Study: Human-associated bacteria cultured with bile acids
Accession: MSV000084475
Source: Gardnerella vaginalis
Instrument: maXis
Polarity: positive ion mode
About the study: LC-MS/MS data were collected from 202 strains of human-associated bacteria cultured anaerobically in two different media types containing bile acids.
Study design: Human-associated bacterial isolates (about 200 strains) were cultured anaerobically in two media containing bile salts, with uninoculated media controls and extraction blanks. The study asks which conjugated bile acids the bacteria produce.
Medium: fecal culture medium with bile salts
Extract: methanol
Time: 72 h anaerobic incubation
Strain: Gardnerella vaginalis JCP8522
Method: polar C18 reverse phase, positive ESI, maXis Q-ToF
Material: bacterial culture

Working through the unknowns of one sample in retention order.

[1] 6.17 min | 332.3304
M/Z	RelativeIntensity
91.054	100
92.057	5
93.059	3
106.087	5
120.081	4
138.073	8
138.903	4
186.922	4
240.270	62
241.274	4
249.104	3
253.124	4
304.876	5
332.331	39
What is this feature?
Tentatively Benzyl-dimethyl-tetradecylammonium, CCCCCCCCCCCCCC[N+](C)(C)Cc1ccccc1 or a related isomer (C23H42N, [M]+). Likely class: Benzene and substituted derivatives. A better scan would help confirm this.
Ranked candidates: Benzyl-dimethyl-tetradecylammonium, CCCCCCCCCCCCCC[N+](C)(C)Cc1ccccc1 as [M]+ 0.54 | Piptamine(antibiotic), CCCCCCCCCCCCCCCN(C)Cc1ccccc1 as [M+H]+ 0.05 | N-benzylhexadecan-1-amine, CCCCCCCCCCCCCCCCNCc1ccccc1 as [M+H]+ 0.04 | not listed 0.37
Peaks: 91.054 C7H7+ | 120.081 C8H10N+ | 332.331 C23H42N+ (precursor)

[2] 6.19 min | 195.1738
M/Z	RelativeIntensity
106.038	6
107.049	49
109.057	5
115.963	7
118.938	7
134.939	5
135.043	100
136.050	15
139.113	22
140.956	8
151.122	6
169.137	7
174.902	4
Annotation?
C13H23O+; most likely C13H22O as [M+H]+. No structure assigned. Some main peaks are unassigned, so the spectrum may be mixed.

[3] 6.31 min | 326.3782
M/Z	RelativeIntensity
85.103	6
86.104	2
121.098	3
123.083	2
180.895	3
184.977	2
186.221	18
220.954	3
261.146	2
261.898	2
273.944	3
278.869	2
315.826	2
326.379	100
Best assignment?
Tentatively Didecyl-dimethylammonium, CCCCCCCCCC[N+](C)(C)CCCCCCCCCC or a related isomer (C22H48N, [M]+).

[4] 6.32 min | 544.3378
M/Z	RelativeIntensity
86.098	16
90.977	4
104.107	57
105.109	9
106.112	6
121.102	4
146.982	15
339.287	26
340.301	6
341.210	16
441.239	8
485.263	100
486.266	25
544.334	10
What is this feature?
Ion formula C26H52NNaO7P+; adduct and structure open. Likely class: Glycerophospholipids.
Peaks: 86.098 C5H12N+ | 104.107 C5H14NO+ | 121.102 C9H13+ | 146.982 C2H5NaO4P+ | 339.287 C19H40NaO3+ | 340.301 C24H38N+ | 341.210 C15H34O6P+ | 441.239 C21H39NaO6P+ | 544.334 C26H52NNaO7P+ (precursor)

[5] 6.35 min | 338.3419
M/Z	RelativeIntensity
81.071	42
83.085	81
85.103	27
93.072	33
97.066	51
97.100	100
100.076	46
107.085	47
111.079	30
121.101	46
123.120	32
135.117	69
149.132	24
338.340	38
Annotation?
Ion formula C22H44NO+; adduct and structure open. A better scan would help confirm this.

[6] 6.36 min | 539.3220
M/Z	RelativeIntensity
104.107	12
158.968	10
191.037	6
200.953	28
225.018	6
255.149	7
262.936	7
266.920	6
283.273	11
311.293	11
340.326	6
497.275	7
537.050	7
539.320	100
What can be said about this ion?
Losses from the precursor: C3H6 to 497.275. Low-mass fragments fit 104.107 C5H14NO+. No confident formula. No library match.

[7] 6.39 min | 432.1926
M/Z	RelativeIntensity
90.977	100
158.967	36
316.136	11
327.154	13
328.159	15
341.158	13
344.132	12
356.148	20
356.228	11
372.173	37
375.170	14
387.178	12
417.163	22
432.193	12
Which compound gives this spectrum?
No confident formula. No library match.

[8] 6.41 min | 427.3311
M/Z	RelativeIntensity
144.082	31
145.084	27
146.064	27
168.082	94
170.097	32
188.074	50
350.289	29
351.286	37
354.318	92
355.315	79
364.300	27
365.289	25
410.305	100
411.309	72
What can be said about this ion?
Best ion formula, uncertain: C27H43N2O2+. A better scan would help confirm this. Some main peaks are unassigned, so the spectrum may be mixed.
